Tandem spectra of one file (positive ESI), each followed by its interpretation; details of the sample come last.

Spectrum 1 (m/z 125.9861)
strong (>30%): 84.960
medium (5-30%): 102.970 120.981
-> Reads as calcium adduct ion (CaC3H4NO2+). Retention 0.9 min.

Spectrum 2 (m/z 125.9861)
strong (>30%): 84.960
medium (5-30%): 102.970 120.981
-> Reads as calcium adduct ion (CaC3H4NO2+). Retention 1.0 min.

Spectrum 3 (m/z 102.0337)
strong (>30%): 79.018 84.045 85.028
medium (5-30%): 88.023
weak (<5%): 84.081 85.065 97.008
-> Unassigned. Retention 1.0 min.

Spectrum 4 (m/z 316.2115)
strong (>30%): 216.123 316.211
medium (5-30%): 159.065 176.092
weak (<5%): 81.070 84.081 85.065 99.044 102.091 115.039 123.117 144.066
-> Tentatively COC(=O)CCC(=O)OCCN1C(C)(C)CC(O)CC1(C)C (C16H29NO5, [M+H]+). Retention 1.1 min.
Peak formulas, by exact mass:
- 316.211: C16H30NO5+ (precursor)
- 216.123: C10H18NO4+
- 176.092: C7H14NO4+
- 159.065: C7H11O4+
- 115.039: C5H7O3+
- 102.091: C5H12NO+
- 99.044: C5H7O2+
- 85.065: C5H9O+
- 84.081: C5H10N+
Ranked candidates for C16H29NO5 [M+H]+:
- 66% COC(=O)CCC(=O)OCCN1C(C)(C)CC(O)CC1(C)C
- 6% C=C(CC(=O)OC)OOCCN1C(C)(C)CC(O)CC1(C)C
- 3% COC(=O)CCC(=O)OCCN1C(C)(C)CCC(O)C1(C)C
- 25% something else

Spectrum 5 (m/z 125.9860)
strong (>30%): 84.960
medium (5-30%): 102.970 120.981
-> Reads as calcium adduct ion (CaC3H4NO2+). Retention 1.1 min.

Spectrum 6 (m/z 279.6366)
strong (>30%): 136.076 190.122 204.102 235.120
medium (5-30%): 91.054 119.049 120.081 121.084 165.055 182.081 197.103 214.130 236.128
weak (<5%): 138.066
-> Unknown. Retention 1.1 min.

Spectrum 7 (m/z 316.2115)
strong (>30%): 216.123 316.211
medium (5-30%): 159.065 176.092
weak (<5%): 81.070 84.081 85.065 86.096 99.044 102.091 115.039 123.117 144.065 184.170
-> Tentatively COC(=O)CCC(=O)OCCN1C(C)(C)CC(O)CC1(C)C (C16H29NO5, [M+H]+). Retention 1.2 min.
Peak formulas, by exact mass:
- 316.211: C16H30NO5+ (precursor)
- 216.123: C10H18NO4+
- 176.092: C7H14NO4+
- 159.065: C7H11O4+
- 115.039: C5H7O3+
- 102.091: C5H12NO+
- 85.065: C5H9O+
- 84.081: C5H10N+
Ranked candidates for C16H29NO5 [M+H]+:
- 66% COC(=O)CCC(=O)OCCN1C(C)(C)CC(O)CC1(C)C
- 6% C=C(CC(=O)OC)OOCCN1C(C)(C)CC(O)CC1(C)C
- 3% COC(=O)CCC(=O)OCCN1C(C)(C)CCC(O)C1(C)C
- 25% something else

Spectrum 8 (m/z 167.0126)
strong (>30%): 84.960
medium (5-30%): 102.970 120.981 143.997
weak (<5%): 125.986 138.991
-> Likely inorganic or metal-containing ion. Retention 1.2 min.

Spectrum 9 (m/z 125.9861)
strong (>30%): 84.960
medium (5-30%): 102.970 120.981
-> Reads as calcium adduct ion (CaC3H4NO2+). Retention 1.2 min.

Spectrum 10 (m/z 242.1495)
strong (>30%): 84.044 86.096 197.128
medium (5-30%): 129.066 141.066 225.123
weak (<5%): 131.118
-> Tentatively CC(C)CC1NC(=O)C(CCC(N)=O)NC1=O or a related isomer (C11H19N3O3, [M+H]+). Class: Carboxylic acids and derivatives. Retention 1.2 min.
Peak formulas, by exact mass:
- 225.123: C11H17N2O3+ (loss of NH3)
- 197.128: C10H17N2O2+ (loss of CH3NO)
- 141.066: C6H9N2O2+
- 129.066: C5H9N2O2+
- 86.096: C5H12N+
- 84.044: C4H6NO+
Ranked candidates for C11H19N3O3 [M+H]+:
- 63% CC(C)CC1NC(=O)C(CCC(N)=O)NC1=O
- 3% 3-(5-butan-2-yl-3,6-dioxopiperazin-2-yl)propanamide, CCC(C)C1NC(=O)C(CCC(N)=O)NC1=O (in silico)
- 34% something else

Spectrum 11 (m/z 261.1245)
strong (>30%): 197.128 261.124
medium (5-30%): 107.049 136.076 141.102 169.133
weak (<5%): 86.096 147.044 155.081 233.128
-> Ion C14H17N2O3+, likely [M+H]+ of C14H16N2O3; structure open. Retention 1.2 min.

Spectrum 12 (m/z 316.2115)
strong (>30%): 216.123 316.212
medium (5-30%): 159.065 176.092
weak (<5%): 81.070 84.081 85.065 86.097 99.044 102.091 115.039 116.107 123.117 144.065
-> Tentatively COC(=O)CCC(=O)OCCN1C(C)(C)CC(O)CC1(C)C (C16H29NO5, [M+H]+). Retention 1.3 min.
Peak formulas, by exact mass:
- 316.212: C16H30NO5+ (precursor)
- 216.123: C10H18NO4+
- 176.092: C7H14NO4+
- 159.065: C7H11O4+
- 123.117: C9H15+
- 115.039: C5H7O3+
- 102.091: C5H12NO+
- 99.044: C5H7O2+
- 85.065: C5H9O+
- 84.081: C5H10N+
Ranked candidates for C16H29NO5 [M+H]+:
- 66% COC(=O)CCC(=O)OCCN1C(C)(C)CC(O)CC1(C)C
- 6% C=C(CC(=O)OC)OOCCN1C(C)(C)CC(O)CC1(C)C
- 3% COC(=O)CCC(=O)OCCN1C(C)(C)CCC(O)C1(C)C
- 25% something else

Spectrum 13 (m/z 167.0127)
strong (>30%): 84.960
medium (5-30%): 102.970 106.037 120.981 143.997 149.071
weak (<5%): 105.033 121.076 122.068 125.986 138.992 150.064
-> Likely inorganic or metal-containing ion. Retention 1.3 min.

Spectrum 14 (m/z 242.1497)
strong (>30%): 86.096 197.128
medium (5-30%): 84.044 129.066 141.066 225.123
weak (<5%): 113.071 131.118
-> Tentatively CC(C)CC1NC(=O)C(CCC(N)=O)NC1=O or a related isomer (C11H19N3O3, [M+H]+). Retention 1.3 min.
Peak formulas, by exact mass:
- 225.123: C11H17N2O3+ (loss of NH3)
- 197.128: C10H17N2O2+ (loss of CH3NO)
- 141.066: C6H9N2O2+
- 129.066: C5H9N2O2+
- 86.096: C5H12N+
- 84.044: C4H6NO+
Ranked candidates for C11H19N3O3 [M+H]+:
- 63% CC(C)CC1NC(=O)C(CCC(N)=O)NC1=O
- 3% 3-(5-butan-2-yl-3,6-dioxopiperazin-2-yl)propanamide, CCC(C)C1NC(=O)C(CCC(N)=O)NC1=O (in silico)
- 34% something else

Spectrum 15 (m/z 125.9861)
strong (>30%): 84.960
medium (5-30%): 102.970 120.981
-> Reads as calcium adduct ion (CaC3H4NO2+). Retention 1.3 min.

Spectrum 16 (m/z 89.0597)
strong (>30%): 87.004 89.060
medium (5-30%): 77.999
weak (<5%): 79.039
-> Ion formula C4H9O2+; adduct and structure open. A better scan would help confirm this. Retention 1.3 min.

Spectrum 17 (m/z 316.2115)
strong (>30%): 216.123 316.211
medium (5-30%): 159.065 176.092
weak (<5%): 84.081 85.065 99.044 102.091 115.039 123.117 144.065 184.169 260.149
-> Tentatively COC(=O)CCC(=O)OCCN1C(C)(C)CC(O)CC1(C)C (C16H29NO5, [M+H]+). Retention 1.3 min.
Peak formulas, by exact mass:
- 316.211: C16H30NO5+ (precursor)
- 216.123: C10H18NO4+
- 176.092: C7H14NO4+
- 159.065: C7H11O4+
- 123.117: C9H15+
- 115.039: C5H7O3+
- 102.091: C5H12NO+
- 99.044: C5H7O2+
- 85.065: C5H9O+
- 84.081: C5H10N+
Ranked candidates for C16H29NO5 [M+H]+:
- 66% COC(=O)CCC(=O)OCCN1C(C)(C)CC(O)CC1(C)C
- 6% C=C(CC(=O)OC)OOCCN1C(C)(C)CC(O)CC1(C)C
- 3% COC(=O)CCC(=O)OCCN1C(C)(C)CCC(O)C1(C)C
- 25% something else

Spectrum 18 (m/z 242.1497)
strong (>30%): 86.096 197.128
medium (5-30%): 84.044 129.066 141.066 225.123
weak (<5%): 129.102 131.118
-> Tentatively CC(C)CC1NC(=O)C(CCC(N)=O)NC1=O or a related isomer (C11H19N3O3, [M+H]+). Class: Carboxylic acids and derivatives. Retention 1.4 min.
Peak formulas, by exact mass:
- 225.123: C11H17N2O3+ (loss of NH3)
- 197.128: C10H17N2O2+ (loss of CH3NO)
- 141.066: C6H9N2O2+
- 129.102: C6H13N2O+
- 129.066: C5H9N2O2+
- 86.096: C5H12N+
- 84.044: C4H6NO+
Ranked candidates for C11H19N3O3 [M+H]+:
- 63% CC(C)CC1NC(=O)C(CCC(N)=O)NC1=O
- 3% 3-(5-butan-2-yl-3,6-dioxopiperazin-2-yl)propanamide, CCC(C)C1NC(=O)C(CCC(N)=O)NC1=O (in silico)
- 34% something else

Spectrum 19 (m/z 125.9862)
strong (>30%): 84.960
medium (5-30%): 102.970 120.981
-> Reads as calcium adduct ion (CaC3H4NO2+). Retention 1.5 min.

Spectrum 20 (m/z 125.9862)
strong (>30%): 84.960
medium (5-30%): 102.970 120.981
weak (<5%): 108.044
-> Reads as calcium adduct ion (CaC3H4NO2+). Retention 1.6 min.

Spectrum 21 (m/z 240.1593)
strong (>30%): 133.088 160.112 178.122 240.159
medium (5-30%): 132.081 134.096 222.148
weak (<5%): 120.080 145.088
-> [M+H]+ of C13H21NO3, probably 2-[N-[2-(2-hydroxyethoxy)ethyl]-3-methylanilino]ethanol, Cc1cccc(N(CCO)CCOCCO)c1. Class: Benzene and substituted derivatives. Retention 1.6 min.
Peak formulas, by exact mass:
- 240.159: C13H22NO3+ (precursor)
- 222.148: C13H20NO2+ (loss of H2O)
- 178.122: C11H16NO+ from *CCN(CCO)c1cccc(C)c1
- 160.112: C11H14N+ (loss of C2H8O3)
- 134.096: C9H12N+
- 132.081: C9H10N+
Ranked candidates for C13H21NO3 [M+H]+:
- 72% 2-[N-[2-(2-hydroxyethoxy)ethyl]-3-methylanilino]ethanol, Cc1cccc(N(CCO)CCOCCO)c1
- 6% 2-[N-[2-(2-hydroxyethoxy)ethyl]-4-methylanilino]ethanol, Cc1ccc(N(CCO)CCOCCO)cc1
- 22% something else

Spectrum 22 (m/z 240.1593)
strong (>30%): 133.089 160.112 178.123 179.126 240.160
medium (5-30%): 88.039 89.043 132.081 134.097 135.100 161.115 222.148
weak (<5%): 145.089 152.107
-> Tentatively 2-[N-[2-(2-hydroxyethoxy)ethyl]-3-methylanilino]ethanol, Cc1cccc(N(CCO)CCOCCO)c1 (C13H21NO3, [M+H]+). Class: Benzene and substituted derivatives. Retention 1.7 min.
Peak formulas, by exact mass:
- 240.160: C13H22NO3+ (precursor)
- 222.148: C13H20NO2+ (loss of H2O)
- 178.123: C11H16NO+ (loss of C2H6O2)
- 160.112: C11H14N+ (loss of C2H8O3)
- 134.097: C9H12N+
- 132.081: C9H10N+
- 88.039: C3H6NO2+
Ranked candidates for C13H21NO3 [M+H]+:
- 70% 2-[N-[2-(2-hydroxyethoxy)ethyl]-3-methylanilino]ethanol, Cc1cccc(N(CCO)CCOCCO)c1
- 6% 2-[N-[2-(2-hydroxyethoxy)ethyl]-4-methylanilino]ethanol, Cc1ccc(N(CCO)CCOCCO)cc1
- 24% something else

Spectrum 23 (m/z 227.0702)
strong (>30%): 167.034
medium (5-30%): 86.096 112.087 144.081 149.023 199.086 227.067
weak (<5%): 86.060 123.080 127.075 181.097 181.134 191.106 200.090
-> Neutral losses: C6H6 to 149.023. Fragments with one fitting formula: 112.087 C5H10N3+, 86.096 C5H12N+. Possible markers: 86.096 (leucine or isoleucine immonium). Retention 2.1 min.

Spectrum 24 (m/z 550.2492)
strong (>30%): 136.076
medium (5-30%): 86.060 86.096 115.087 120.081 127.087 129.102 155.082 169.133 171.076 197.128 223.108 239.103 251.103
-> Ion C25H36N5O9+, likely [M+H]+ of C25H35N5O9; structure open. Retention 2.2 min.
Peak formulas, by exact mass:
- 251.103: C12H15N2O4+
- 239.103: C11H15N2O4+
- 223.108: C11H15N2O3+
- 197.128: C10H17N2O2+
- 171.076: C7H11N2O3+
- 169.133: C9H17N2O+
- 155.082: C7H11N2O2+
- 136.076: C8H10NO+
- 129.102: C6H13N2O+
- 127.087: C6H11N2O+
- 120.081: C8H10N+
- 115.087: C5H11N2O+
- 86.096: C5H12N+
- 86.060: C4H8NO+

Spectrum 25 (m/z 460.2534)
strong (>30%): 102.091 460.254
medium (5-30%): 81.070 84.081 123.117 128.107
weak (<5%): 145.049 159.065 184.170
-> Ion formula probably C22H38NO9+. A better scan would help confirm this. Retention 2.3 min.
Peak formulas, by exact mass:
- 460.254: C22H38NO9+ (precursor)
- 159.065: C7H11O4+
- 128.107: C7H14NO+
- 123.117: C9H15+
- 102.091: C5H12NO+
- 84.081: C5H10N+
- 81.070: C6H9+

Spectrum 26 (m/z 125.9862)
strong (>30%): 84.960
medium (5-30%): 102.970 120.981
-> Reads as calcium adduct ion (CaC3H4NO2+). Retention 2.5 min.

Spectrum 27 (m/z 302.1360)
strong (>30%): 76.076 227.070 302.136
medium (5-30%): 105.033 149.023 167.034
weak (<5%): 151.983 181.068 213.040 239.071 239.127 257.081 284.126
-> Ion C15H21NNaO4+, likely [M+Na]+ of C15H21NO4; structure open. Another ion of the same compound would help confirm this. Retention 2.6 min.
Peak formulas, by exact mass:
- 302.136: C15H21NNaO4+ (precursor)
- 284.126: C15H19NNaO3+ (loss of H2O)
- 167.034: C8H7O4+
- 149.023: C8H5O3+
- 105.033: C7H5O+
- 76.076: C3H10NO+

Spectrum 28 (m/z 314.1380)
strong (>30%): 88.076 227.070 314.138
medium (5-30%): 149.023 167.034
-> Tentatively O=C(c1ccccc1)c1ccc(O)c(CN2CCOCC2)c1O (C18H19NO4, [M+H]+). Retention 2.6 min.
Peak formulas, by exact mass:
- 314.138: C18H20NO4+ (precursor)
- 227.070: C14H11O3+ (loss of C4H9NO)
- 167.034: C8H7O4+
- 149.023: C8H5O3+
- 88.076: C4H10NO+
Ranked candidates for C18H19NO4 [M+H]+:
- 67% O=C(c1ccccc1)c1ccc(O)c(CN2CCOCC2)c1O
- 6% O=C(c1ccccc1)c1ccc(O)c(CC2COCCN2)c1O
- 27% something else

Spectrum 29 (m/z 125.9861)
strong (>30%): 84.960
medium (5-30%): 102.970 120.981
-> Reads as calcium adduct ion (CaC3H4NO2+). Retention 2.6 min.

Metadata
Sample origin: Homo sapiens
Instrument: Q Exactive
Preparation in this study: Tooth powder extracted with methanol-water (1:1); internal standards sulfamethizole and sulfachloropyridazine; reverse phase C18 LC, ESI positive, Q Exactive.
Run details: extract: methanol-water (1:1); method: C18 reverse phase, ESI positive, Q Exactive; clinical group: no disease reported; material: tooth powder
Dataset: phase2 1000 teeth
Accession: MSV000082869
